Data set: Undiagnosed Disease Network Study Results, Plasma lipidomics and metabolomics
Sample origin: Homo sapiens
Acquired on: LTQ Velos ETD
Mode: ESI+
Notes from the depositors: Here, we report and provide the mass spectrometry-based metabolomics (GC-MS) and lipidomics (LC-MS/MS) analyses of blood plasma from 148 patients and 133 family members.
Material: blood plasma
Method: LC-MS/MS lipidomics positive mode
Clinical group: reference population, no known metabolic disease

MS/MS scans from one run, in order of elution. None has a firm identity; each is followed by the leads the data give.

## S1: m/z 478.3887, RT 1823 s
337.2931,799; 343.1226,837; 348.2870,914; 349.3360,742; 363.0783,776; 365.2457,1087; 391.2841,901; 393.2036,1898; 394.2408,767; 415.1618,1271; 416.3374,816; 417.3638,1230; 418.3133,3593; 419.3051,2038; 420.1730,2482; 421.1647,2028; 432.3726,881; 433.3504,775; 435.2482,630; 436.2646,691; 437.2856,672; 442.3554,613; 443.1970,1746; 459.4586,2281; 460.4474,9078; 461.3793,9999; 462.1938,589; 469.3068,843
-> Tentative composition C29H52NO4+. This scan alone may not settle the call. Some main peaks are unassigned, so the spectrum may be mixed.

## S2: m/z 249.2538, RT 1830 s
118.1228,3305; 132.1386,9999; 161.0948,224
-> Low-mass fragments fit 132.1386 C7H18NO+, 118.1228 C6H16NO+.

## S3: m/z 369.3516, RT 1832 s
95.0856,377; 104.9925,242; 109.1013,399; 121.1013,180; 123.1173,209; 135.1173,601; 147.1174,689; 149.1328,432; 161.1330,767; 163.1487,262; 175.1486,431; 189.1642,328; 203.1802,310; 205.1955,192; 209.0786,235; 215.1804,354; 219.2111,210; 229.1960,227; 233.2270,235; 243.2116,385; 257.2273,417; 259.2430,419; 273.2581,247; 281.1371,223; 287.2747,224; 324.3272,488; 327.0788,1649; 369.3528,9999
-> Composition C27H45+; not identified further. Likely class: Steroids and steroid derivatives. Confidence 1.00.
Assigned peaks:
  369.3528: C27H45+ (precursor)
  287.2747: C21H35+
  273.2581: C20H33+
  259.2430: C19H31+
  257.2273: C19H29+
  243.2116: C18H27+
  233.2270: C17H29+
  229.1960: C17H25+
  219.2111: C16H27+
  215.1804: C16H23+
  205.1955: C15H25+
  203.1802: C15H23+
  189.1642: C14H21+
  175.1486: C13H19+
  163.1487: C12H19+
  161.1330: C12H17+
  149.1328: C11H17+
  147.1174: C11H15+
  135.1173: C10H15+
  123.1173: C9H15+
  121.1013: C9H13+
  109.1013: C8H13+
  95.0856: C7H11+
Chance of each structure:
  Cholesterol, CC(C)CCCC(C)C1CCC2C3CC=C4CC(O)CCC4(C)C3CCC12C as [M+H-H2O]+ 30%
  5-beta-cholestan-3-beta,6-beta-diol, CC(C)CCCC(C)C1CCC2C3CC(O)C4CC(O)CCC4(C)C3CCC12C as [M+H-2H2O]+ 9%
  CC(C)CCCC(C)C1CCC2C3CCC4CC(O)CC(O)C4(C)C3CCC12C as [M+H-2H2O]+ 4%
  5beta-cholestane-3alpha,7alpha-diol, CC(C)CCCC(C)C1CCC2C3C(O)CC4CC(O)CCC4(C)C3CCC12C as [M+H-2H2O]+ 3%
  something else 54%

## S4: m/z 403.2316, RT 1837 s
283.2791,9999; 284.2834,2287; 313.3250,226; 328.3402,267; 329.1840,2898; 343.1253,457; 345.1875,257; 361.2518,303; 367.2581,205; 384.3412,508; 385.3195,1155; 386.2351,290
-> Tentative composition C20H35O8+. This scan alone may not settle the call. Some main peaks are unassigned, so the spectrum may be mixed.

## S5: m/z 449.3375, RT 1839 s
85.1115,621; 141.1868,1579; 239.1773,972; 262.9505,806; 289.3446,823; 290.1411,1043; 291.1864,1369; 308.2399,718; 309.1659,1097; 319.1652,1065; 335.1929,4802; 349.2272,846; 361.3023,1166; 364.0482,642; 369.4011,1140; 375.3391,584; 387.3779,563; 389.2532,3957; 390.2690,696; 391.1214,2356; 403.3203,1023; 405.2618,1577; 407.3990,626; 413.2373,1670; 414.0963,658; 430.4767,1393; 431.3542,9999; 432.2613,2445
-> Tentative composition C26H45N2O4+. This scan alone may not settle the call. Some main peaks are unassigned, so the spectrum may be mixed.

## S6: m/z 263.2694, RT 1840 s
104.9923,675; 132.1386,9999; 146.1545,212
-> Tentative composition C14H35N2O2+. Confidence 0.74.
Assigned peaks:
  132.1386: C7H18NO+

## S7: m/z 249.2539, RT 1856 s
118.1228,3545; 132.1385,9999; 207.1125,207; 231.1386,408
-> Low-mass fragments fit 132.1385 C7H18NO+, 118.1228 C6H16NO+.

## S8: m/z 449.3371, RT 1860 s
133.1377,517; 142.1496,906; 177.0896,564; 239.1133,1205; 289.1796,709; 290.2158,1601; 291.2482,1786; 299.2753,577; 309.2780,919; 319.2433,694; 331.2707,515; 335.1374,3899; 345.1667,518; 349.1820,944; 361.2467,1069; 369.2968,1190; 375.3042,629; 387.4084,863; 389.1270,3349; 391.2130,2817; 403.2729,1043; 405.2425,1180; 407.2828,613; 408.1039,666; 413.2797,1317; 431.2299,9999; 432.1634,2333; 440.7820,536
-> Tentative composition C26H45N2O4+. This scan alone may not settle the call. Some main peaks are unassigned, so the spectrum may be mixed.
